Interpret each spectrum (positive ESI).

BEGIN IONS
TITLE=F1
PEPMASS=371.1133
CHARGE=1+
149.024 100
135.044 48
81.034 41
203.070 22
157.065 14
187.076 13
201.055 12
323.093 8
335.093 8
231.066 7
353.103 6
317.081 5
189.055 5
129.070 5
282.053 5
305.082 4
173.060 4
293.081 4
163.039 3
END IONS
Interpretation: Tentatively OC1OCC2C(c3ccc4c(c3)OCO4)OC(c3ccc4c(c3)OCO4)C12 or a related isomer (C20H18O7, [M+H]+). Class: Furanoid lignans. Estimated probability 0.51. Eluted at 606 s.
Candidates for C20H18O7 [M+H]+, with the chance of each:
Sesaminone, O=C(c1ccc2c(c1)OCO2)C1COC(c2ccc3c(c2)OCO3)C1CO: 0.15
4-Hydroxysesamin, OC1OC(c2ccc3c(c2)OCO3)C2COC(c3ccc4c(c3)OCO4)C12: 0.09
paulownin, OC12COC(c3ccc4c(c3)OCO4)C1COC2c1ccc2c(c1)OCO2: 0.07
OC1OCC2C(c3ccc4c(c3)OCO4)OC(c3ccc4c(c3)OCO4)C12: 0.03
OC1(c2ccc3c(c2)OCO3)OCC2C(c3ccc4c(c3)OCO4)OCC21 (in silico): 0.03
something else: 0.63

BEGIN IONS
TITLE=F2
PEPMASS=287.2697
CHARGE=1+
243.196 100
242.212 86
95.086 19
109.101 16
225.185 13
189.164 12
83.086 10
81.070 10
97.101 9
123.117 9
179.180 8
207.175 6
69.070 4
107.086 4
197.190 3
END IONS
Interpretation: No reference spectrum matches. No formula scored well. Precursor loses C2H7N to 242.212. Fragments with one fitting formula: 109.101 C8H13+, 95.086 C7H11+, 83.086 C6H11+. Eluted at 608 s.

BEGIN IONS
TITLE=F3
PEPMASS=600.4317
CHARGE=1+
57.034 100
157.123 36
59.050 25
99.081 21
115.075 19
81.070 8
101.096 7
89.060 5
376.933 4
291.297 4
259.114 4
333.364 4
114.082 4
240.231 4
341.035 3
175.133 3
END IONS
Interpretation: Ion C29H62NO11+, likely [M+NH4]+ of C29H58O11; structure open. Estimated probability 0.86. Eluted at 639 s.

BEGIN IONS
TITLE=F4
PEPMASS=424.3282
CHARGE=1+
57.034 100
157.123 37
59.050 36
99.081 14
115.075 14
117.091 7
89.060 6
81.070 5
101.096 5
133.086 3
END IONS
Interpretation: [M+NH4]+ of C21H42O7; best candidate, uncertain: C=CCOCC(C)OCC(C)OCC(C)OCC(C)OCC(C)OCC(C)O. Class: Organooxygen compounds. Estimated probability 0.61. Eluted at 642 s.
Candidates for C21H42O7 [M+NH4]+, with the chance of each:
C=CCOCC(C)OCC(C)OCC(C)OCC(C)OCC(C)OCC(C)O: 0.61
C=CCOC(C)COC(C)COC(C)COC(C)COC(C)COC(C)CO (in silico): 0.03
something else: 0.36

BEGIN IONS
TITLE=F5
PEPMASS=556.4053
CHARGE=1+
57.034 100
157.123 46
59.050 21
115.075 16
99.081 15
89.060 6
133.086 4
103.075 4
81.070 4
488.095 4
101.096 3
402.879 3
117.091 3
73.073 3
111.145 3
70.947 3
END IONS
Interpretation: Ion C27H58NO10+, likely [M+NH4]+ of C27H54O10; structure open. Estimated probability 0.86. Eluted at 638 s.
Candidates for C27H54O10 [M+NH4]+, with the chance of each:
C=CCOCC(C)OCC(C)OCC(C)OCC(C)OCC(C)OCC(C)OCCOCCOCCO (in silico): 0.16
something else: 0.84

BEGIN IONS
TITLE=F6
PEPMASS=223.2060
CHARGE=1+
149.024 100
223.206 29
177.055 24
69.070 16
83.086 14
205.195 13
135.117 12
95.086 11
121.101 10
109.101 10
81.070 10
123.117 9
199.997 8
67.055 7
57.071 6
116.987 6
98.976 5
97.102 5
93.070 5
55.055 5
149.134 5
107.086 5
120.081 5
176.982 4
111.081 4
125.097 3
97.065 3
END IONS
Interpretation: The ion is C15H27O+. Much of the strong signal is not assigned to this ion. Eluted at 638 s.

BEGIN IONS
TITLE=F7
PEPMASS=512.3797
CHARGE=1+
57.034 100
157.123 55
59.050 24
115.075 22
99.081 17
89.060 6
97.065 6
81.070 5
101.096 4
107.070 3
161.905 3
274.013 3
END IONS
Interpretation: Ion C25H54NO9+, likely [M+NH4]+ of C25H50O9; structure open. Class: Organooxygen compounds. Estimated probability 0.87. Eluted at 636 s.

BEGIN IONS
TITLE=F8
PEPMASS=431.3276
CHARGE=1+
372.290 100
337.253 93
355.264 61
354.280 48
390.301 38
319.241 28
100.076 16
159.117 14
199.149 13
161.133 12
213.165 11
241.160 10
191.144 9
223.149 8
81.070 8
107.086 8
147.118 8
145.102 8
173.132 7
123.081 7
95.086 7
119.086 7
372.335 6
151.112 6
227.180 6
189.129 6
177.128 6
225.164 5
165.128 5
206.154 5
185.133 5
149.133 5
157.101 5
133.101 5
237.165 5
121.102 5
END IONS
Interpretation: Tentative composition C26H43N2O3+. Estimated probability 0.85. Eluted at 602 s.

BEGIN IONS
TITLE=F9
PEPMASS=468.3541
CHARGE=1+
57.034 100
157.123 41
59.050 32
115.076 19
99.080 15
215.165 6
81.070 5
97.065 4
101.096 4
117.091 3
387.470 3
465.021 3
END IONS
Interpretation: Ion C23H50NO8+, likely [M+NH4]+ of C23H46O8; structure open. Estimated probability 0.82. Eluted at 639 s.

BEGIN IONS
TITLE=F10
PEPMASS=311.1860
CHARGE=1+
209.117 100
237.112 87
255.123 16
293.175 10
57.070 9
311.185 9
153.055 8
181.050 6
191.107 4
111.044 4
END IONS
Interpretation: Ion C17H27O5+, likely [M+H]+ of C17H26O5; structure open. Estimated probability 0.83. Eluted at 647 s.

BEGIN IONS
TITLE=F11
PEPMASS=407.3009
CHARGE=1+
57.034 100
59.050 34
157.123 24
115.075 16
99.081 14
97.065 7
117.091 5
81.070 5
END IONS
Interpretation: [M+H]+ of C21H42O7; best candidate, uncertain: C=CCOCC(C)OCC(C)OCC(C)OCC(C)OCC(C)OCC(C)O. Class: Organooxygen compounds. Estimated probability 0.55. Eluted at 639 s.
Candidates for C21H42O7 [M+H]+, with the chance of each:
C=CCOCC(C)OCC(C)OCC(C)OCC(C)OCC(C)OCC(C)O: 0.55
something else: 0.45

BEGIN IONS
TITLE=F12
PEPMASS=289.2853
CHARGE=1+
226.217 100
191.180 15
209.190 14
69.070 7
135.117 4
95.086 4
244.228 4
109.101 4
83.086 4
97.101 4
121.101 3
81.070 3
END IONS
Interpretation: Tentative composition C16H37N2O2+. Estimated probability 0.62. Eluted at 595 s.

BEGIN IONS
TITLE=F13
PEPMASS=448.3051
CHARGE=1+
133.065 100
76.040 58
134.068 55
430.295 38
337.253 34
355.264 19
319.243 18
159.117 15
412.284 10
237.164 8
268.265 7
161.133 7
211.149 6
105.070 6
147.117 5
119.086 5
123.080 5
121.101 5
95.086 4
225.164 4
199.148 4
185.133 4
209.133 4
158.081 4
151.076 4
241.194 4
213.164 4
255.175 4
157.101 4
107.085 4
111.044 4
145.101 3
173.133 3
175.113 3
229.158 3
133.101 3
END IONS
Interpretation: Ion C26H42NO5+, likely [M+H]+ of C26H41NO5; structure open. Class: Steroids and steroid derivatives. Estimated probability 0.82. Eluted at 597 s.
Candidates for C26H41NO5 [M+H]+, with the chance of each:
7-oxo-glycolithocholate, CC(CCC(=O)NCC(=O)O)C1CCC2C3C(=O)CC4CC(O)CCC4(C)C3CCC12C: 0.08
CC(CCC(=O)NCC(=O)O)C1CCC2C3CC(=O)C4CC(O)CCC4(C)C3CCC12C (in silico): 0.03
something else: 0.89

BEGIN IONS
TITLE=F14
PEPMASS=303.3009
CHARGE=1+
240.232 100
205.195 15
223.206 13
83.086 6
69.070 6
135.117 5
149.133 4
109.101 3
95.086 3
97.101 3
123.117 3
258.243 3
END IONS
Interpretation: Tentative composition C17H39N2O2+. Estimated probability 0.50. Eluted at 638 s.

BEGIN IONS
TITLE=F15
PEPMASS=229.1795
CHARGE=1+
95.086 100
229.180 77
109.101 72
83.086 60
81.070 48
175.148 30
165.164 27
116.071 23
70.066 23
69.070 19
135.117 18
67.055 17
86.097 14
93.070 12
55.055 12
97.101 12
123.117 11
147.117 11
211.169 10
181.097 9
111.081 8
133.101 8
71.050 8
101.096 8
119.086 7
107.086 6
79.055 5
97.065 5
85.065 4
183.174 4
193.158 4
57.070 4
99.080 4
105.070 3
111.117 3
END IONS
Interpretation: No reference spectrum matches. No formula scored well. Precursor loses 3 H2O to 175.148, CH2O2 + H2O to 165.164. Fragments with one fitting formula: 109.101 C8H13+, 95.086 C7H11+, 83.086 C6H11+. Eluted at 642 s.

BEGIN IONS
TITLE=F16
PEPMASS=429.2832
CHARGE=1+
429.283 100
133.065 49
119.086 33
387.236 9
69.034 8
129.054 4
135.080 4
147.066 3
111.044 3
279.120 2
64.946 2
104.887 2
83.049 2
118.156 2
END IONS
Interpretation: [M+Na]+ of C21H42O7; best candidate, uncertain: C=CCOCC(C)OCC(C)OCC(C)OCC(C)OCC(C)OCC(C)O. Class: Organooxygen compounds. This ion alone may not settle the call. Estimated probability 0.50. Eluted at 640 s.

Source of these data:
Organism or sample type: Bacteroides thetaiotaomicron
Instrument: Q Exactive
Method: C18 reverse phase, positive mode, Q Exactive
Treatment: Buns extract
Extract: C18 SPE, methanol-water (1:1)
Time: 72 h
Medium: PSB
Strain: VPI-5482
Project: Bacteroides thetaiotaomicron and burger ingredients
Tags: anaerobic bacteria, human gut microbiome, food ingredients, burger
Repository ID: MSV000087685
